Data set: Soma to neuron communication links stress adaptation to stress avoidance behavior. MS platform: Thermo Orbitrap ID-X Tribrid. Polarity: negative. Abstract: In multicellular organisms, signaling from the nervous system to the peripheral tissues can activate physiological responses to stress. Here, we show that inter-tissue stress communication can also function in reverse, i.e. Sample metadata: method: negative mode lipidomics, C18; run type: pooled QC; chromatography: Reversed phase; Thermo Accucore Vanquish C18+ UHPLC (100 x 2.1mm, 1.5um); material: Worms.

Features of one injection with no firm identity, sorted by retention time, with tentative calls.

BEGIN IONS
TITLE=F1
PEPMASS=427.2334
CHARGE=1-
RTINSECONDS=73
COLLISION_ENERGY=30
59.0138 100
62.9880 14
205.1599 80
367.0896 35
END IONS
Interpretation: The ion is C22H35O8-. This scan alone may not settle the call. The spectrum may be mixed.
Peak assignments: 59.0138 C2H3O2- | 205.1599 C14H21O-

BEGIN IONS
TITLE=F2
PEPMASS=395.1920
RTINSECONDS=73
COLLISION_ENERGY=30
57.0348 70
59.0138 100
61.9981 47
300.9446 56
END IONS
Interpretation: The ion is C17H31O10-. This scan alone may not settle the call.
Peak assignments: 57.0348 C3H5O- | 59.0138 C2H3O2-

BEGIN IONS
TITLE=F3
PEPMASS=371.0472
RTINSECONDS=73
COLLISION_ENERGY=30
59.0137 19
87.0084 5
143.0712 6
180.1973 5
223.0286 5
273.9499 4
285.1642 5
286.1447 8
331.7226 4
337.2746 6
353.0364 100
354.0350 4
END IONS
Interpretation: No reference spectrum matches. Candidate ion formulas, none certain: C12H11N4O10-, score 0.44; C23H12ClO3-, score 0.37; C15H16ClN2O5S-, score 0.18. Neutral losses: H2O to 353.0364. The spectrum may be mixed.

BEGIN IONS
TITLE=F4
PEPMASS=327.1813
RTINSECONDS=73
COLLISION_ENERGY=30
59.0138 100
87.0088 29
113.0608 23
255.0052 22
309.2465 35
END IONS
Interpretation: The ion is C17H27O6-. This scan alone may not settle the call. The spectrum may be mixed.
Peak assignments: 59.0138 C2H3O2- | 87.0088 C3H3O3- | 113.0608 C6H9O2-

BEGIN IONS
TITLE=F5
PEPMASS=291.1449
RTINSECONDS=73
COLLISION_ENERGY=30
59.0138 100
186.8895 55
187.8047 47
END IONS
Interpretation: Best ion formula, uncertain: C13H23O7-. This scan alone may not settle the call. The spectrum may be mixed.

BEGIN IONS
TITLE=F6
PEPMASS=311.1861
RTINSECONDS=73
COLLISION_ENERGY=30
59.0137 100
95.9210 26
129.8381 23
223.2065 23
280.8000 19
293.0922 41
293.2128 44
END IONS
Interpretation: Best ion formula, uncertain: C17H27O5-. The spectrum may be mixed.

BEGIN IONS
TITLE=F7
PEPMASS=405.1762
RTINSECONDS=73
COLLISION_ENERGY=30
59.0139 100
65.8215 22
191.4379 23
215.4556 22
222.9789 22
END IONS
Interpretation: The ion is C18H29O10-. This scan alone may not settle the call.
Peak assignments: 59.0139 C2H3O2-

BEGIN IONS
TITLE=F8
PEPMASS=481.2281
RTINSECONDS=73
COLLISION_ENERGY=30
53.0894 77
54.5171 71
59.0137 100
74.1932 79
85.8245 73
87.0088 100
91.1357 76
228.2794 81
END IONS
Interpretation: Best ion formula, uncertain: C21H37O12-. Another ion of the same compound would help confirm this. Much of the strong signal is not assigned to this ion.

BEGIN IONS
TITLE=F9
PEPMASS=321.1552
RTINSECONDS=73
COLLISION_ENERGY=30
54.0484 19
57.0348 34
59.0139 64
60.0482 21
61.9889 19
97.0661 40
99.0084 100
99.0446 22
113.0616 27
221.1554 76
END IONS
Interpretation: Best ion formula, uncertain: C14H25O8-. This scan alone may not settle the call. The spectrum may be mixed.
Peak assignments: 57.0348 C3H5O- | 59.0139 C2H3O2- | 97.0661 C6H9O- | 99.0084 C4H3O3- | 99.0446 C5H7O2- | 113.0616 C6H9O2-

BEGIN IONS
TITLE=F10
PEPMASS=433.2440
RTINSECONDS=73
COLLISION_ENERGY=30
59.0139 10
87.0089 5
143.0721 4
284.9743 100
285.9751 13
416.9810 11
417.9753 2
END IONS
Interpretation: The ion is C21H37O9-. Another ion of the same compound would help confirm this. Much of the strong signal is not assigned to this ion. The spectrum may be mixed.

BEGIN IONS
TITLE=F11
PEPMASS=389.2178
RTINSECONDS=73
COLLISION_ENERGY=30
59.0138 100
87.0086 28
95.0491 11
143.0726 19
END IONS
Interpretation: Best ion formula, uncertain: C19H33O8-. The spectrum may be mixed.
Peak assignments: 59.0138 C2H3O2- | 87.0086 C3H3O3-

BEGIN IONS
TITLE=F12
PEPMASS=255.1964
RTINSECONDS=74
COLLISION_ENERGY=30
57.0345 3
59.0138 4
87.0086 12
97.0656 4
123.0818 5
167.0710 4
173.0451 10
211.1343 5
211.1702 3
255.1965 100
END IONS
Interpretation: Best ion formula, uncertain: C15H27O3-. The spectrum may be mixed.
Peak assignments: 57.0345 C3H5O- | 59.0138 C2H3O2- | 87.0086 C3H3O3- | 97.0656 C6H9O- | 123.0818 C8H11O- | 211.1343 C12H19O3- | 211.1702 C13H23O2- | 255.1965 C15H27O3- precursor

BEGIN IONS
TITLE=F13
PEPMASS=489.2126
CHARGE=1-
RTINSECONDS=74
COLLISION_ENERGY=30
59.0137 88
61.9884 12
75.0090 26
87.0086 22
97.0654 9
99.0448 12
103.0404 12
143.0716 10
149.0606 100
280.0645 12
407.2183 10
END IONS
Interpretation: Best ion formula, uncertain: C26H33O9-. This scan alone may not settle the call.
Peak assignments: 59.0137 C2H3O2- | 75.0090 C2H3O3- | 87.0086 C3H3O3- | 97.0654 C6H9O- | 99.0448 C5H7O2- | 103.0404 C4H7O3- | 143.0716 C7H11O3- | 149.0606 C9H9O2-

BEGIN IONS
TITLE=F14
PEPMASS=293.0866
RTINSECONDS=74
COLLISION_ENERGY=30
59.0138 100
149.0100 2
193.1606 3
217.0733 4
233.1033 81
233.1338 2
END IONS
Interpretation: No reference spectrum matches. Candidate ion formulas, none certain: C11H17O9-, score 0.41. The spectrum may be mixed.

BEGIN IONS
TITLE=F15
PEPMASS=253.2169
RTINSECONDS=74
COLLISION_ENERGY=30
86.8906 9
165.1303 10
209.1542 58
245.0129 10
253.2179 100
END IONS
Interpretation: Likely formula C16H30O2 ([M-H]-, ion C16H29O2-). The spectrum may be mixed.
Peak assignments: 209.1542 C13H21O2- | 253.2179 C16H29O2- precursor

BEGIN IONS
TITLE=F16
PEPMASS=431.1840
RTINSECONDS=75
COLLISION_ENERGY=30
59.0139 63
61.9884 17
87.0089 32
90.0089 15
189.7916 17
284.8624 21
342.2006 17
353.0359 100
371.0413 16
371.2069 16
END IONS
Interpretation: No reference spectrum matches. No formula scored well. The spectrum may be mixed.

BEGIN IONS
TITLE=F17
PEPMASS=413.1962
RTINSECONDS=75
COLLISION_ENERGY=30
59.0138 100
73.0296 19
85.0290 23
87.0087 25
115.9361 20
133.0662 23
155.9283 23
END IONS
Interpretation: Best ion formula, uncertain: C24H29O6-. This scan alone may not settle the call. The spectrum may be mixed.
Peak assignments: 59.0138 C2H3O2- | 73.0296 C3H5O2- | 85.0290 C4H5O2- | 87.0087 C3H3O3- | 133.0662 C9H9O-

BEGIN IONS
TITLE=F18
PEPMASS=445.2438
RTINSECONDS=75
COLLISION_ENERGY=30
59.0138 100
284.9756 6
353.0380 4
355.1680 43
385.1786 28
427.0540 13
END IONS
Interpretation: Best ion formula, uncertain: C22H37O9-. Another ion of the same compound would help confirm this. The spectrum may be mixed.
Peak assignments: 59.0138 C2H3O2-

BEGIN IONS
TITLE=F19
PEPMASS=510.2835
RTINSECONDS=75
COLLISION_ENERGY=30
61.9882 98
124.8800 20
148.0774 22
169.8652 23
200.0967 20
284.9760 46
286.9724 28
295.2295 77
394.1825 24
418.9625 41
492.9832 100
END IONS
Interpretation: Best ion formula, uncertain: C23H45NO9P-. Another ion of the same compound would help confirm this. Much of the strong signal is not assigned to this ion. The spectrum may be mixed.
